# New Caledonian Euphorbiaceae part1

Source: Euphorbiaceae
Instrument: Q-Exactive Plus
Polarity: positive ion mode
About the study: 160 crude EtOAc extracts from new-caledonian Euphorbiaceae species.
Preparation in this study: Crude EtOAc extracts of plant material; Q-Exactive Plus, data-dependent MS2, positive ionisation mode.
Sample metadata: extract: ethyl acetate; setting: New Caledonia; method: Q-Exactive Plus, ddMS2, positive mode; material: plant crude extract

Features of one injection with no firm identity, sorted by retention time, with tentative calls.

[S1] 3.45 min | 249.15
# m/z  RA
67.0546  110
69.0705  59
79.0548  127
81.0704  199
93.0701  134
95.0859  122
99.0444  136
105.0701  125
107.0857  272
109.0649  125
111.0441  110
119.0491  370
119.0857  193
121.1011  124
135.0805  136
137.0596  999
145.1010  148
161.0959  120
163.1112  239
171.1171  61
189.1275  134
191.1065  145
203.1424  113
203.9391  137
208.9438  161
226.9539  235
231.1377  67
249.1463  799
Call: Low-mass fragments fit 171.1171 C13H15+, 145.1010 C11H13+, 121.1011 C9H13+, 119.0857 C9H11+, 107.0857 C8H11+, 105.0701 C8H9+, 99.0444 C5H7O2+, 95.0859 C7H11+, 93.0701 C7H9+, 81.0704 C6H9+, 79.0548 C6H7+, 69.0705 C5H9+, 67.0546 C5H7+.

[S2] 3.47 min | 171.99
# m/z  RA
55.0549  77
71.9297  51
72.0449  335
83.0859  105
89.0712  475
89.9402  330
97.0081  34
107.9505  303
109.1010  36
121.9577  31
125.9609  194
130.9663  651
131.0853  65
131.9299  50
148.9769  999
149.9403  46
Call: Reads as inorganic or metal-containing ion.

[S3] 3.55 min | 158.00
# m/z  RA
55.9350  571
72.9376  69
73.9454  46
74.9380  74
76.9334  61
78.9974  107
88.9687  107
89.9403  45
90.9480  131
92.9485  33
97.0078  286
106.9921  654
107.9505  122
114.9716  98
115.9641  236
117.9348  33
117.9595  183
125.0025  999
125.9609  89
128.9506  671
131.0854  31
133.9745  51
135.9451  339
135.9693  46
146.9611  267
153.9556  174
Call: Reads as inorganic or metal-containing ion.

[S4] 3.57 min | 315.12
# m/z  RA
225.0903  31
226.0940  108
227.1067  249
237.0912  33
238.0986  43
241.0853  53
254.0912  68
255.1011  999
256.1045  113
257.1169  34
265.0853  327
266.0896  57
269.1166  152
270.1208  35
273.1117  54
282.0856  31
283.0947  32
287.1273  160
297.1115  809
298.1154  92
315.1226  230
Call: No confident match or formula.

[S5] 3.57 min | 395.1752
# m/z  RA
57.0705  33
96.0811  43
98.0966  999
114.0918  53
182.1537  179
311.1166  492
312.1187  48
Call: Low-mass fragments fit 114.0918 C6H12NO+, 98.0966 C6H12N+.

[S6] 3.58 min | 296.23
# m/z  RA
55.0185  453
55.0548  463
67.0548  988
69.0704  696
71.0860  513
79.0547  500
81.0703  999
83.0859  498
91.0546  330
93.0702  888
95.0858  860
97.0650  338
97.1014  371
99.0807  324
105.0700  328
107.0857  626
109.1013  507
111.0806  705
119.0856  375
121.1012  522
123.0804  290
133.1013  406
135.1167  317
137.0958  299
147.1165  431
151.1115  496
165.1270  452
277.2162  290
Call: A weak lead: FA 18:3;O, C18H30O3, [M+H]+. What was isolated is the M+1 isotope of that ion.

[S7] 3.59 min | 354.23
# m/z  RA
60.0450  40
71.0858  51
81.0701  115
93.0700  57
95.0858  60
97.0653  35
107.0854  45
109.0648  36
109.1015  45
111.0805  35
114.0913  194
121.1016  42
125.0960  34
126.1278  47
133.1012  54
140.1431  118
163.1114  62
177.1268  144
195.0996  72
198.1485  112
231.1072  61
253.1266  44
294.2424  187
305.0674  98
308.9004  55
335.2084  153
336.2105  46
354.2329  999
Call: Low-mass fragments fit 140.1431 C9H18N+, 133.1012 C10H13+, 126.1278 C8H16N+, 121.1016 C9H13+, 109.1015 C8H13+, 107.0854 C8H11+, 97.0653 C6H9O+, 95.0858 C7H11+, 93.0700 C7H9+, 81.0701 C6H9+, 71.0858 C5H11+, 60.0450 C2H6NO+.

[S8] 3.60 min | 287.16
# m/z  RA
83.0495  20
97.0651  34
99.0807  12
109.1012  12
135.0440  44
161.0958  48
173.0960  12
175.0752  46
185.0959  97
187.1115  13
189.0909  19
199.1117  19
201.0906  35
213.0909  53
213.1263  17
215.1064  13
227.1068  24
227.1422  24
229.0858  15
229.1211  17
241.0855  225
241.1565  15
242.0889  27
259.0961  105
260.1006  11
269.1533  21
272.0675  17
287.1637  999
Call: Likely calcium adduct ion: CaC13H29NOS+.

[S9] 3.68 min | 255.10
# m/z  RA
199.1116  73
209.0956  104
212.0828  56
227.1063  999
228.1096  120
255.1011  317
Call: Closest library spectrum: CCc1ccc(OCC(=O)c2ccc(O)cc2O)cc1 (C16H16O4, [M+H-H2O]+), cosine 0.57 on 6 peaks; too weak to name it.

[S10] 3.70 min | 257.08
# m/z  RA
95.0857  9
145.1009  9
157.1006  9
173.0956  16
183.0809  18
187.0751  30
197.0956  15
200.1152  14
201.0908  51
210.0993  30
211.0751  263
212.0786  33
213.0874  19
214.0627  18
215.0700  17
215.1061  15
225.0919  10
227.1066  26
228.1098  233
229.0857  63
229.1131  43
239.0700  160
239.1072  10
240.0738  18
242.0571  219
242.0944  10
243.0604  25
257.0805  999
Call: Unknown.

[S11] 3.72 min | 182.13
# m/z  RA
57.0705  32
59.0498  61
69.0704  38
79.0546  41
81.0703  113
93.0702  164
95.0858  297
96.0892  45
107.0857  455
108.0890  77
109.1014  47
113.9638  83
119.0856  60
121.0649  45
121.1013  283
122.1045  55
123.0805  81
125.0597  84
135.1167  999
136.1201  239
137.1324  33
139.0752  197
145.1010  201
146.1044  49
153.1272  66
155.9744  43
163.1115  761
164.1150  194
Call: Low-mass fragments fit 135.1167 C10H15+, 121.1013 C9H13+, 107.0857 C8H11+, 95.0858 C7H11+, 93.0702 C7H9+, 81.0703 C6H9+, 59.0498 C3H7O+.

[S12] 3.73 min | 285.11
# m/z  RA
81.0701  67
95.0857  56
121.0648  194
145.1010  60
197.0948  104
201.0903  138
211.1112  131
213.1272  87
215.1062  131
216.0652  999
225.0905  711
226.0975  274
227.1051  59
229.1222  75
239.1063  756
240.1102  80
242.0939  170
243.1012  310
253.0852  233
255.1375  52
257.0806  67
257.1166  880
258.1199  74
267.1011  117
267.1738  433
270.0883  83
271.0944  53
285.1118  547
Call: Low-mass fragments fit 145.1010 C11H13+, 95.0857 C7H11+, 81.0701 C6H9+.

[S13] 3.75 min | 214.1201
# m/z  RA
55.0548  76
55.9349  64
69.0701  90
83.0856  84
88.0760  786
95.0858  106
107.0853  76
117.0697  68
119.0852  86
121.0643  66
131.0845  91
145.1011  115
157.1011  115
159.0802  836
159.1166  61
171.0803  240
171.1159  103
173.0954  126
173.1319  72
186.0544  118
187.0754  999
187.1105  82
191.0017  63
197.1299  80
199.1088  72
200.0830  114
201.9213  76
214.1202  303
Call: Low-mass fragments fit 159.1166 C12H15+, 145.1011 C11H13+, 119.0852 C9H11+, 117.0697 C9H9+, 107.0853 C8H11+, 95.0858 C7H11+, 88.0760 C4H10NO+, 83.0856 C6H11+, 69.0701 C5H9+, 55.0548 C4H7+.

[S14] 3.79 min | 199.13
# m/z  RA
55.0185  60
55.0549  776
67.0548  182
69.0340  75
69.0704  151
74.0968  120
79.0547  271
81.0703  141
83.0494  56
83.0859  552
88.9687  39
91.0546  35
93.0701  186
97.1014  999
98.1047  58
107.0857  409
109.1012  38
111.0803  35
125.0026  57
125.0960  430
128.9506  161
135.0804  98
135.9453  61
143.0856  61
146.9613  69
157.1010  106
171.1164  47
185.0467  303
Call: Unassigned.

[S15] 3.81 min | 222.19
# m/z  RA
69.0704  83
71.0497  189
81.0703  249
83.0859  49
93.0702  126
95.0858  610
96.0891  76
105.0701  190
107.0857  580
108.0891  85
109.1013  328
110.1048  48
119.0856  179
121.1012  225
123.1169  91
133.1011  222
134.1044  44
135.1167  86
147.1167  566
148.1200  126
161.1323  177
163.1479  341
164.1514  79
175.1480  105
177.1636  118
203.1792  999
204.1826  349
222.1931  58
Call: Unassigned.

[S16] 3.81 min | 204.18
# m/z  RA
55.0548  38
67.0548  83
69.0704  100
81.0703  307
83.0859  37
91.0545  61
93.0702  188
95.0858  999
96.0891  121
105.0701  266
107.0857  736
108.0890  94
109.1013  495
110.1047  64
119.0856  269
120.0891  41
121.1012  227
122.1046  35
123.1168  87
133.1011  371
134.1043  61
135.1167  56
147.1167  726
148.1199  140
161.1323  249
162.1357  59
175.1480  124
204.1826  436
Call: Unassigned.

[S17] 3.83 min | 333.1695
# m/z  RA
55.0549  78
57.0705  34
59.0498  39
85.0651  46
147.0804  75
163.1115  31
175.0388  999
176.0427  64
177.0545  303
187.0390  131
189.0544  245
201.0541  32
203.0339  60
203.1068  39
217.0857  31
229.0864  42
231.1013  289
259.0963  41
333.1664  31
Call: Low-mass fragments fit 55.0549 C4H7+.

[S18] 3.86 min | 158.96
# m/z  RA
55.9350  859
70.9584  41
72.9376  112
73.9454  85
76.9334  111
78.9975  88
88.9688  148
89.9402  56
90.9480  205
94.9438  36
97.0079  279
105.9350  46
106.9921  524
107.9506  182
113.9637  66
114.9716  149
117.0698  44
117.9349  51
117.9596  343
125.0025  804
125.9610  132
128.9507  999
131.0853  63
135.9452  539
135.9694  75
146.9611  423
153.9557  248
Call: Reads as inorganic or metal-containing ion.

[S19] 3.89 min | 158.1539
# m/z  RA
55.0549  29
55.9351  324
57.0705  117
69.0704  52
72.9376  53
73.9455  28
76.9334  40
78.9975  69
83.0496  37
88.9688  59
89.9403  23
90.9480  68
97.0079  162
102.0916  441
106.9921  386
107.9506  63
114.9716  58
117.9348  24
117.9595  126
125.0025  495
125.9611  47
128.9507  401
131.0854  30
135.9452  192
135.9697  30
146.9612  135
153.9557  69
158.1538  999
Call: Low-mass fragments fit 69.0704 C5H9+, 57.0705 C4H9+, 55.0549 C4H7+.
